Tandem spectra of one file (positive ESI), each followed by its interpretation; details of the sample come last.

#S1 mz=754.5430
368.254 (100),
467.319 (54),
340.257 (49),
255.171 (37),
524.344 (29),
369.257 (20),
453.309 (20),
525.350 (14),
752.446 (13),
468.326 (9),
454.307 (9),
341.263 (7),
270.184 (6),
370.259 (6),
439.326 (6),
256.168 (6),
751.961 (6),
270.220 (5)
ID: [M+H]+ of C38H71N7O8; a weak lead is Hypocrin NPDG C, CCCCCCCC(=O)NC(C)(C)C(=O)NCC(=O)NC(CC(C)C)C(=O)NC(C)(C)C(=O)NCC(=O)NC(C(=O)NC(CO)CC(C)C)C(C)CC or something close to it. Likely class: Polypeptides. (p = 0.52). RT 6.1 min.
Peak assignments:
- 467.319: C19H43N6O7+
- 454.307: C22H40N5O5+
- 453.309: C23H41N4O5+
- 340.257: C13H34N5O5+
- 270.220: C14H28N3O2+
- 255.171: C13H23N2O3+

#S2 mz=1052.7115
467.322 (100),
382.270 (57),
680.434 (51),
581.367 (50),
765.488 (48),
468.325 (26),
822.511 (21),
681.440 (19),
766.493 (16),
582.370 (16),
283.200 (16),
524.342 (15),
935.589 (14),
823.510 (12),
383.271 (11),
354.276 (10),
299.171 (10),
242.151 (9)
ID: [M+H]+ of C51H93N11O12; a weak lead is CCCCCCCC(=O)NC(C)(CC)C(=O)NCC(=O)NC(C(=O)NC(C)(C)C(=O)NCC(=O)NCC(=O)NC(C(=O)NC(C)(C)C(=O)NCC(=O)NC(C(=O)NC(CO)CC(C)C)C(C)CC)C(C)C)C(C)C or something close to it. Likely class: Polypeptides. (p = 0.52). RT 6.4 min.
Ranked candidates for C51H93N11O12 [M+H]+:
- CCCCCCCC(=O)NC(C)(CC)C(=O)NCC(=O)NC(C(=O)NC(C)(C)C(=O)NCC(=O)NCC(=O)NC(C(=O)NC(C)(C)C(=O)NCC(=O)NC(C(=O)NC(CO)CC(C)C)C(C)CC)C(C)C)C(C)C 0.31
- Hypocrin NPDG G, CCCCCCCC(=O)NC(C)(C)C(=O)NCC(=O)NC(CC(C)C)C(=O)NC(C)(C)C(=O)NCC(=O)NCC(=O)NC(C(=O)NC(C)(C)C(=O)NCC(=O)NC(C(=O)NC(CO)CC(C)C)C(C)CC)C(C)C 0.04
- other 0.65
Peak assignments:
- 935.589: C46H79N8O12+
- 242.151: C11H20N3O3+

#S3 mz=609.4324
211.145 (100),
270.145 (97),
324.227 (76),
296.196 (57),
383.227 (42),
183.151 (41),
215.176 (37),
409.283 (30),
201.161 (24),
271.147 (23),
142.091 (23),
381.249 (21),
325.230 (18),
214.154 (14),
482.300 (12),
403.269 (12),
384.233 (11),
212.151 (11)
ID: Ion C31H57N6O6+, likely [M+H]+ of C31H56N6O6; structure open. This scan alone may not settle the call. (p = 0.77). RT 6.3 min.
Peak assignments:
- 482.300: C23H40N5O6+
- 409.283: C21H37N4O4+
- 403.269: C17H35N6O5+
- 381.249: C14H33N6O6+
- 324.227: C12H30N5O5+
- 270.145: C12H20N3O4+
- 215.176: C11H23N2O2+
- 211.145: C11H19N2O2+
- 201.161: C10H21N2O2+
- 183.151: C10H19N2O+

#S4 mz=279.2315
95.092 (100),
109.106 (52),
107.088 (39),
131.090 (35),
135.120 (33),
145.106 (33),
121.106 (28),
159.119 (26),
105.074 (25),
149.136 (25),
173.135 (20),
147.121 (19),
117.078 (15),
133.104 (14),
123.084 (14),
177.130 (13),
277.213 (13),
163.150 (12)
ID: Ion formula C18H31O2+; adduct and structure open. This scan alone may not settle the call. Much of the strong signal is not assigned to this ion. RT 6.2 min.

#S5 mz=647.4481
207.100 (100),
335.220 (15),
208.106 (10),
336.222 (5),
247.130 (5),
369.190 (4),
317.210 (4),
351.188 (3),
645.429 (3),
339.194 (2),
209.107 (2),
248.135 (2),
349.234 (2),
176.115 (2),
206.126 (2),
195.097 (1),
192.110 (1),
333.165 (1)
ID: Tentative composition C36H64NaO8+. (p = 0.59). RT 6.2 min.
Peak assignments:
- 335.220: C18H32NaO4+
- 247.130: C13H20NaO3+
- 207.100: C10H16NaO3+

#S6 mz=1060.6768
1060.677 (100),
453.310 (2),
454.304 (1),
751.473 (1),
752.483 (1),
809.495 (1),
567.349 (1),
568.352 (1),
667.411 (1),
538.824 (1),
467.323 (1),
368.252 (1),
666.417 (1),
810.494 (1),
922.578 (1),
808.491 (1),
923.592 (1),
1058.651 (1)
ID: Tentative composition C50H91N11NaO12+. This ion alone may not settle the call. (p = 0.66). RT 6.3 min.

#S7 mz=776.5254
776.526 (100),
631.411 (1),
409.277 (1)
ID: [M+Na]+ of C38H71N7O8; a weak lead is Hypocrin NPDG C, CCCCCCCC(=O)NC(C)(C)C(=O)NCC(=O)NC(CC(C)C)C(=O)NC(C)(C)C(=O)NCC(=O)NC(C(=O)NC(CO)CC(C)C)C(C)CC or something close to it. Likely class: Polypeptides. This ion alone may not settle the call. (p = 0.51). RT 6.1 min.

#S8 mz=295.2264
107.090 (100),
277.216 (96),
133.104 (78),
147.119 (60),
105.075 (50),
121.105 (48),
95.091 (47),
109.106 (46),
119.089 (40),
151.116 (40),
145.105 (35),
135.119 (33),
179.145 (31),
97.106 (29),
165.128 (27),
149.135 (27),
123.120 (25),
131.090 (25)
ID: Ion formula C18H31O3+; adduct and structure open. This scan alone may not settle the call. Much of the strong signal is not assigned to this ion. RT 6.2 min.

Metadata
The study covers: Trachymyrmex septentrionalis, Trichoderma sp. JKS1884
MS platform: maXis
Sample: material: ants; treatment: untreated (dry); time: day 2; extract: dichloromethane:methanol 2:1
Study: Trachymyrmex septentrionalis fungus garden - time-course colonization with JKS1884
